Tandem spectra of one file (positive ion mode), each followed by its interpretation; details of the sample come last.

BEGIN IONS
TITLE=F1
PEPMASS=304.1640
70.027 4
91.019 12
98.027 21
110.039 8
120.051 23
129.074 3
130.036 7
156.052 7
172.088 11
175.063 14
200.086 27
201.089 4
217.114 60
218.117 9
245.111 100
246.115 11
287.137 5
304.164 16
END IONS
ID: Probably not a sample metabolite as such: magnesium adduct ion, MgC14H29O3Cl+. A better scan would help confirm this. Estimated probability 0.88. Retention 56 s.

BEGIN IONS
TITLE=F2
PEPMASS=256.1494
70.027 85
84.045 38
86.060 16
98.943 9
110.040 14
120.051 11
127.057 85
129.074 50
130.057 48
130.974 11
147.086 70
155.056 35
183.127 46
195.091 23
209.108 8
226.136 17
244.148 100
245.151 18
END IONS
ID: By mass alone: 86.060 C4H8NO+, 84.045 C4H6NO+. Often a marker: 84.045 (glutamate or glutamine fragment); isomers are possible. Retention 57 s.

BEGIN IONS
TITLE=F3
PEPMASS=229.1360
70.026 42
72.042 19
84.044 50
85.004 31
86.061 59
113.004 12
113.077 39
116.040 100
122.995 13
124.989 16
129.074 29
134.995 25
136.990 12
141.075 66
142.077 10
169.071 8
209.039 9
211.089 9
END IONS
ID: By mass alone: 84.044 C4H6NO+. Often a marker: 84.044 (glutamate or glutamine fragment); isomers are possible. Retention 57 s.

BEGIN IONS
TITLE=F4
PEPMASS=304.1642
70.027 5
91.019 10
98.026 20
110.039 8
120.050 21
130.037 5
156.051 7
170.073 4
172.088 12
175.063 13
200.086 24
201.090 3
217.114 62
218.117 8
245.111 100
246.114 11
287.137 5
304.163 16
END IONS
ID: Probably not a sample metabolite as such: magnesium adduct ion, MgC14H29O3Cl+. A better scan would help confirm this. Estimated probability 0.89. Retention 58 s.

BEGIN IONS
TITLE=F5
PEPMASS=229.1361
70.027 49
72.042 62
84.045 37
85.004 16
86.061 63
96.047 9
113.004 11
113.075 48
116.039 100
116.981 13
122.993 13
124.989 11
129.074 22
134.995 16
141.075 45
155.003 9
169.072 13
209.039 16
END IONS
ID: By mass alone: 86.061 C4H8NO+, 84.045 C4H6NO+. Often a marker: 84.045 (glutamate or glutamine fragment); isomers are possible. Retention 58 s.

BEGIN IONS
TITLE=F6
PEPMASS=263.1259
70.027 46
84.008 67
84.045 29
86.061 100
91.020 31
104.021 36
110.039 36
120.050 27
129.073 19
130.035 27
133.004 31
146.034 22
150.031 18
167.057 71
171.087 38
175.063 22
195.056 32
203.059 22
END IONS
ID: By mass alone: 171.087 C6H11N4O2+, 84.045 C4H6NO+, 84.008 C3H2NO2+. Often a marker: 84.045 (glutamate or glutamine fragment); isomers are possible. Retention 59 s.

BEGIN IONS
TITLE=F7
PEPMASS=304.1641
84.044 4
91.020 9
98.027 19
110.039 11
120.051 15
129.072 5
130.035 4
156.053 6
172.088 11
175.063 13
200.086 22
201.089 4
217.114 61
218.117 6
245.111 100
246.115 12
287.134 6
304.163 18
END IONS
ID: Probably not a sample metabolite as such: magnesium adduct ion, MgC14H29O3Cl+. Estimated probability 0.91. Retention 60 s.

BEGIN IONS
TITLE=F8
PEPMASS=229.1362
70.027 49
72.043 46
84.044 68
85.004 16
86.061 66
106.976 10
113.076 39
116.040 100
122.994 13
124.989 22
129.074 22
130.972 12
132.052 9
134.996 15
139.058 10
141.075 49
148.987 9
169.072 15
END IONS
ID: By mass alone: 84.044 C4H6NO+. Often a marker: 84.044 (glutamate or glutamine fragment); isomers are possible. Retention 60 s.

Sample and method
Source given for the study: Skin microbe isolates
Mass spectrometer: impact HD
Preparation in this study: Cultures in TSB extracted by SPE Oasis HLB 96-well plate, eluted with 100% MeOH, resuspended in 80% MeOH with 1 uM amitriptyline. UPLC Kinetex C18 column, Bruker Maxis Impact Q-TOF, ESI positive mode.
Sample metadata: medium: TSB; setting: human skin isolate; extract: SPE HLB, 100% MeOH elution; material: culture extract of skin isolate
Dataset: Human Skin Microbiome Isolates
MassIVE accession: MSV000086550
